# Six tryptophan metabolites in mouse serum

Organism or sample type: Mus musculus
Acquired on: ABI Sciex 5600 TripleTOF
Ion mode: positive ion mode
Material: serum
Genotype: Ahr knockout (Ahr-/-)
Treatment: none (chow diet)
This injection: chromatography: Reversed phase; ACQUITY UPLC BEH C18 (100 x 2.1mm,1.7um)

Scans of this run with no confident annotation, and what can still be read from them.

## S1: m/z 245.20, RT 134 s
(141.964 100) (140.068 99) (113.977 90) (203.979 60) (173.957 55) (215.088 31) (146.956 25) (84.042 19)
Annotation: Likely inorganic or metal-containing ion. A better scan would help confirm this. Estimated probability 0.78.

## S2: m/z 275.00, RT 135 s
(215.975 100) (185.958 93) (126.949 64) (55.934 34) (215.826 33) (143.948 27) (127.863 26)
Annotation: Likely inorganic or metal-containing ion. A better scan would help confirm this. Estimated probability 0.78.

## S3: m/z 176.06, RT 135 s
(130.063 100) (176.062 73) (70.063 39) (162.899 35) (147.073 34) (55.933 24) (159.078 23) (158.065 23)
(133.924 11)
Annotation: Likely inorganic or metal-containing ion. A better scan would help confirm this. Estimated probability 0.78.

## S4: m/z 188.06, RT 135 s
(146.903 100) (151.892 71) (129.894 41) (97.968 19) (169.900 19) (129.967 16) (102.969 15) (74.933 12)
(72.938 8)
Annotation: Likely inorganic or metal-containing ion. A better scan would help confirm this. Estimated probability 0.78.

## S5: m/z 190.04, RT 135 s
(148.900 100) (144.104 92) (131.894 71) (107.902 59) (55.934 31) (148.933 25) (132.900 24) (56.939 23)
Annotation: Likely inorganic or metal-containing ion. A better scan would help confirm this. Estimated probability 0.78.

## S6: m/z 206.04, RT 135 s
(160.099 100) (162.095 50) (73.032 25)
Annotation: Likely inorganic or metal-containing ion. A better scan would help confirm this. Estimated probability 0.78.

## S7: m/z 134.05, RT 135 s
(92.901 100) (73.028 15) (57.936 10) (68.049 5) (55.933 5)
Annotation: Likely inorganic or metal-containing ion. A better scan would help confirm this. Estimated probability 0.78.

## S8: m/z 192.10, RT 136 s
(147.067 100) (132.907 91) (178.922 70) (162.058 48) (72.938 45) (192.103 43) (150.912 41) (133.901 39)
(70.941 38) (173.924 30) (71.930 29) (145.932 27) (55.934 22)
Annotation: Likely inorganic or metal-containing ion. A better scan would help confirm this. Estimated probability 0.78.

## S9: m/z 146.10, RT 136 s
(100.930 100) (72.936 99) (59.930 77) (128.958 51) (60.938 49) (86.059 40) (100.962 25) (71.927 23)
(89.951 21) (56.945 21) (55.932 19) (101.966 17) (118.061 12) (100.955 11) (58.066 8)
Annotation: Likely inorganic or metal-containing ion. Estimated probability 0.80.

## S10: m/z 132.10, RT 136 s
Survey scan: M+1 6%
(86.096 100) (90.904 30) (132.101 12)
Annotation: Fragments with one fitting formula: 86.096 C5H12N+. Possible markers: 86.096 (leucine or isoleucine immonium).

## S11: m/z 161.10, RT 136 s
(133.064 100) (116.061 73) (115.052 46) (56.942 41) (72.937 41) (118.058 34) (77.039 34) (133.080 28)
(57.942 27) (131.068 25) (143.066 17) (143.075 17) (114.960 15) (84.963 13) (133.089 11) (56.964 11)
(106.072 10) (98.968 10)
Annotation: Likely inorganic or metal-containing ion. A better scan would help confirm this. Estimated probability 0.78.

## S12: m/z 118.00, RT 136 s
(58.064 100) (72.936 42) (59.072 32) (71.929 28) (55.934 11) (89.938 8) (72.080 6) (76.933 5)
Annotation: Likely inorganic or metal-containing ion. Estimated probability 0.80.

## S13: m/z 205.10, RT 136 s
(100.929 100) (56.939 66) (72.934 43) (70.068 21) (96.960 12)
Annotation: Likely inorganic or metal-containing ion. A better scan would help confirm this. Estimated probability 0.78.

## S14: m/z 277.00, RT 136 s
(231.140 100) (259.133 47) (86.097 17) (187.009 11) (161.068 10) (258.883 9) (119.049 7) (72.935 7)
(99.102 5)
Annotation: Likely inorganic or metal-containing ion. A better scan would help confirm this. Estimated probability 0.78.

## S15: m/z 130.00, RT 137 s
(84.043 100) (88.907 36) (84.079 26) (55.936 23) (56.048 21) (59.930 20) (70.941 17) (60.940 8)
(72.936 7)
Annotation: Likely inorganic or metal-containing ion. Estimated probability 0.80.
